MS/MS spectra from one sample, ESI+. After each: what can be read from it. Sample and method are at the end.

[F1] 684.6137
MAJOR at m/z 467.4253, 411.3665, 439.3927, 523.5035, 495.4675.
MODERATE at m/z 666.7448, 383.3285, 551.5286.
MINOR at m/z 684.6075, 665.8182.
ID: Ion formula probably C41H82NO6+. Some main peaks are unassigned, so the spectrum may be mixed. Elutes at 25.3 min.

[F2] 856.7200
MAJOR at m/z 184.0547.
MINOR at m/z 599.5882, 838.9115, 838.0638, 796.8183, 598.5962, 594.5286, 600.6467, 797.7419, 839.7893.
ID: Ion formula probably C50H99NO7P+. A better scan would help confirm this. Some main peaks are unassigned, so the spectrum may be mixed. Elutes at 25.0 min.

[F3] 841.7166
MAJOR at m/z 184.0430.
MODERATE at m/z 823.7291, 781.6576 [C46H90N2O5P+ loss of C3H8O], 782.6407 [C46H89NO6P+ loss of C3H9N].
MINOR at m/z 717.6924, 780.7328, 811.5159, 812.1528.
ID: Likely the lipid SM 44:2;O2 (C49H97N2O6P, [M+H]+). A better scan would help confirm this. Elutes at 24.1 min.

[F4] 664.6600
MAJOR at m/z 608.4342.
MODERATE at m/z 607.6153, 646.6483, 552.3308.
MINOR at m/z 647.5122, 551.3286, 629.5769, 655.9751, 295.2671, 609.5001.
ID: Ion formula probably C43H86NO3+. A better scan would help confirm this. Some main peaks are unassigned, so the spectrum may be mixed. Elutes at 25.7 min.

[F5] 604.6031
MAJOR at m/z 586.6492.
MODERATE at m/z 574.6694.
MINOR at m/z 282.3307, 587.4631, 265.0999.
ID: Ion formula C40H78NO2+; adduct and structure open. A better scan would help confirm this. Some main peaks are unassigned, so the spectrum may be mixed. Elutes at 24.5 min.

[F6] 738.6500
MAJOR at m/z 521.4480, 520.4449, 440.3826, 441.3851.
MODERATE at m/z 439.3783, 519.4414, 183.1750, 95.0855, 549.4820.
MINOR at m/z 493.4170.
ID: Fragments with one fitting formula: 95.0855 C7H11+. Elutes at 25.4 min.

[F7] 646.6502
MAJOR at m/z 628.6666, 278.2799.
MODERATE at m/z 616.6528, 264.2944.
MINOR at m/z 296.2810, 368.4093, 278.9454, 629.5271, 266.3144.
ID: Ion formula C43H84NO2+; adduct and structure open. A better scan would help confirm this. Some main peaks are unassigned, so the spectrum may be mixed. Elutes at 25.5 min.

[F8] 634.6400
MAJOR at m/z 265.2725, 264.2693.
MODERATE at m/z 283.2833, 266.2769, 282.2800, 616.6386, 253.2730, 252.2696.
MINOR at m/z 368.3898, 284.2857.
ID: Ion formula probably C42H82NO2+. The selected precursor is its M+2 isotope peak. Elutes at 25.3 min.

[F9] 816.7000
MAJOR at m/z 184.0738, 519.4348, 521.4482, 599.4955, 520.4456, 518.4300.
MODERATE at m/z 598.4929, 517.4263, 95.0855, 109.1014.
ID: Fragments with one fitting formula: 109.1014 C8H13+, 95.0855 C7H11+. Elutes at 25.8 min.

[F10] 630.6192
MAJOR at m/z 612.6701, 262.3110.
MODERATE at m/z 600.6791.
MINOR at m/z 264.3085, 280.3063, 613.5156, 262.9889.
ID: Ion formula C42H80NO2+; adduct and structure open. A better scan would help confirm this. Some main peaks are unassigned, so the spectrum may be mixed. Elutes at 24.6 min.

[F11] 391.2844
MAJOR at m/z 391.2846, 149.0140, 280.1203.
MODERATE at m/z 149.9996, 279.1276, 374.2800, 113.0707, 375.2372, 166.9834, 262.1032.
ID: Ion formula C24H39O4+; adduct and structure open. A better scan would help confirm this. Some main peaks are unassigned, so the spectrum may be mixed. Elutes at 25.0 min.

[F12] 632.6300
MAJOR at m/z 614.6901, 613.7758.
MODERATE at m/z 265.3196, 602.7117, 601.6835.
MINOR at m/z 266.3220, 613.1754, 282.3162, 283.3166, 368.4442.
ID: Likely inorganic or metal-containing ion. Elutes at 24.5 min.

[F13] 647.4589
MAJOR at m/z 647.4609 [precursor].
MODERATE at m/z 441.2930.
MINOR at m/z 264.2693, 347.1779 [C20H28O3P+], 265.2727, 591.4001 [C38H56O3P+ loss of C4H8], 282.2796, 385.2302, 403.2414 [C24H36O3P+], 278.2853.
ID: Likely formula C42H63O3P ([M+H]+, ion C42H64O3P+). Class: Benzene and substituted derivatives. Elutes at 24.8 min.
Structure candidates for C42H63O3P [M+H]+, most likely first: Irgafos 168, CC(C)(C)c1ccc(OP(Oc2ccc(C(C)(C)C)cc2C(C)(C)C)Oc2ccc(C(C)(C)C)cc2C(C)(C)C)c(C(C)(C)C)c1: 30% | tris(3,5-ditert-butylphenyl) phosphite, CC(C)(C)c1cc(OP(Oc2cc(C(C)(C)C)cc(C(C)(C)C)c2)Oc2cc(C(C)(C)C)cc(C(C)(C)C)c2)cc(C(C)(C)C)c1: 4% | other: 66%

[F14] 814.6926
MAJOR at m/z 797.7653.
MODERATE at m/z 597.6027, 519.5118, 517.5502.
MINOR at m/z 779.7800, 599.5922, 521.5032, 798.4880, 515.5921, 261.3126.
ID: Ion formula C51H92NO6+; adduct and structure open. A better scan would help confirm this. Some main peaks are unassigned, so the spectrum may be mixed. Elutes at 25.7 min.

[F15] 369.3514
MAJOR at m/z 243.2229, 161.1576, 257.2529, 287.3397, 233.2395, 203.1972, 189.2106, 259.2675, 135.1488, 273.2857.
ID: Ion formula C27H45+; adduct and structure open. A better scan would help confirm this. Some main peaks are unassigned, so the spectrum may be mixed. Elutes at 25.4 min.

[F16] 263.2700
MAJOR at m/z 132.1384 [C7H18NO+].
MINOR at m/z 104.9923, 146.1543, 245.2264, 245.1537.
ID: Ion formula probably C14H35N2O2+. Elutes at 25.2 min.

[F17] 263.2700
MAJOR at m/z 132.1386 [C7H18NO+].
MINOR at m/z 104.9923, 146.1541, 245.2269, 245.1531.
ID: Ion formula probably C14H35N2O2+. Elutes at 24.7 min.

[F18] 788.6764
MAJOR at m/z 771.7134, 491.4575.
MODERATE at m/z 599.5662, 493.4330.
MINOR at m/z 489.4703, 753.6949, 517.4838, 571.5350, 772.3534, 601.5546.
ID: Ion formula probably C49H90NO6+. A better scan would help confirm this. Some main peaks are unassigned, so the spectrum may be mixed. Elutes at 25.6 min.

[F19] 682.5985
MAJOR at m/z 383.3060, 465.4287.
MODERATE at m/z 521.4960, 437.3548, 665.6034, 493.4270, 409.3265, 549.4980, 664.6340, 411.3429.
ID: Ion formula probably C41H80NO6+. Elutes at 24.6 min.

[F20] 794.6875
MAJOR at m/z 614.6697, 264.2727.
MODERATE at m/z 632.7191, 669.7116, 616.6950.
MINOR at m/z 670.6846 [C46H88NO+], 495.4535, 493.4140, 602.6693, 368.4559.
ID: Likely the lipid HexCer 42:1;O2 (C48H93NO8, [M+H-H2O]+). A better scan would help confirm this. Elutes at 24.6 min.

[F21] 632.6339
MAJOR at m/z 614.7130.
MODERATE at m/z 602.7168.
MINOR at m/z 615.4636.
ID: Likely inorganic or metal-containing ion. Elutes at 25.3 min.

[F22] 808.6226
MAJOR at m/z 448.3675.
MODERATE at m/z 361.2767 [C26H35N+•], 790.6562.
MINOR at m/z 449.0385, 667.6036, 749.5964, 484.2817.
ID: Ion formula C47H87NO7P+; adduct and structure open. Class: Glycerophospholipids. A better scan would help confirm this. Elutes at 24.1 min.

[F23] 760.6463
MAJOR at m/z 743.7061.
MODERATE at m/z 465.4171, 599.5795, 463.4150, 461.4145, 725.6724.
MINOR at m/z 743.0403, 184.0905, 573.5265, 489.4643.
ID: Ion formula C47H86NO6+; adduct and structure open. A better scan would help confirm this. Some main peaks are unassigned, so the spectrum may be mixed. Elutes at 25.0 min.

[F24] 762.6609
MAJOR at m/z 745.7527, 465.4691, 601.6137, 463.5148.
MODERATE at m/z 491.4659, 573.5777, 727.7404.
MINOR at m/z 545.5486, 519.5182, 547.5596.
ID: Ion formula C47H88NO6+; adduct and structure open. A better scan would help confirm this. Elutes at 25.5 min.

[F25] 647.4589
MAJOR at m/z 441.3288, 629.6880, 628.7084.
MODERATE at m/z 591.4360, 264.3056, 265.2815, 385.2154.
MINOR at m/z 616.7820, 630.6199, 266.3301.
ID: Ion formula probably C42H64O3P+. A better scan would help confirm this. Elutes at 24.9 min.

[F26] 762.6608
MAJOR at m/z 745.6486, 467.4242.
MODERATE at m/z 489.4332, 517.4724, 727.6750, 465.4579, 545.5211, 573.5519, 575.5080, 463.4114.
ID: Ion formula probably C47H88NO6+. Some main peaks are unassigned, so the spectrum may be mixed. Elutes at 25.6 min.

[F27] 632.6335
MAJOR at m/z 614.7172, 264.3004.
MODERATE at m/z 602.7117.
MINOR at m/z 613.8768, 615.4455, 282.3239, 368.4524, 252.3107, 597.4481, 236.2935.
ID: Ion formula probably C42H82NO2+. A better scan would help confirm this. Some main peaks are unassigned, so the spectrum may be mixed. Elutes at 25.5 min.

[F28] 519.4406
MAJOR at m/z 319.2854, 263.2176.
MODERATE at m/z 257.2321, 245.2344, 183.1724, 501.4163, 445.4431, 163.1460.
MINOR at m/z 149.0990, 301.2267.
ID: Ion formula probably C33H59O4+. Elutes at 25.4 min.

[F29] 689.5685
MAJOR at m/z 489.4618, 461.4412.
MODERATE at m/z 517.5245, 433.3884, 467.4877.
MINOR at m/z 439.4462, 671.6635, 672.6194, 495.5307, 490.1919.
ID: Ion formula C41H78NaO6+; adduct and structure open. A better scan would help confirm this. Elutes at 25.2 min.

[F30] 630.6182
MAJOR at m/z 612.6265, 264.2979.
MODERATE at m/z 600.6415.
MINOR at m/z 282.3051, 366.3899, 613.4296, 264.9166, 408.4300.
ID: Likely inorganic or metal-containing ion. A better scan would help confirm this. Elutes at 24.4 min.

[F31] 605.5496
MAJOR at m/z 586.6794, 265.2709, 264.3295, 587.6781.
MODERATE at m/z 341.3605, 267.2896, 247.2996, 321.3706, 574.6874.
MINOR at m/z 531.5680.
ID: Ion formula C39H73O4+; adduct and structure open. A better scan would help confirm this. Elutes at 24.3 min.

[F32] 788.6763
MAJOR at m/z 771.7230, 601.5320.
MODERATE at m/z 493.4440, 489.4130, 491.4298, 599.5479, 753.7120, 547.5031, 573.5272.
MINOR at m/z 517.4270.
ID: Ion formula probably C49H90NO6+. Elutes at 25.7 min.

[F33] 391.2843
MAJOR at m/z 149.0237 [C8H5O3+], 150.0272.
MINOR at m/z 294.3156, 123.0805 [C8H11O+], 97.0644 [C6H9O+], 109.1004 [C8H13+], 268.2550, 374.3328, 101.0589 [C5H9O2+], 141.0879.
ID: [M+H]+ of C24H38O4; a weak lead is Dioctyl Phthalate, CCCCCCCCOC(=O)c1ccccc1C(=O)OCCCCCCCC or something close to it. Class: Benzene and substituted derivatives. Elutes at 25.2 min.

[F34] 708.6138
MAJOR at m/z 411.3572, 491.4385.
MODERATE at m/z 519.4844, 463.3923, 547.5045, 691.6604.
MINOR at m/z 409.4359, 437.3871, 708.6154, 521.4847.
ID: Ion formula C43H82NO6+; adduct and structure open. A better scan would help confirm this. Elutes at 24.7 min.

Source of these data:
Mass spectrometer: LTQ Velos ETD
Method: LC-MS/MS lipidomics positive mode
Run type: pooled QC
Title: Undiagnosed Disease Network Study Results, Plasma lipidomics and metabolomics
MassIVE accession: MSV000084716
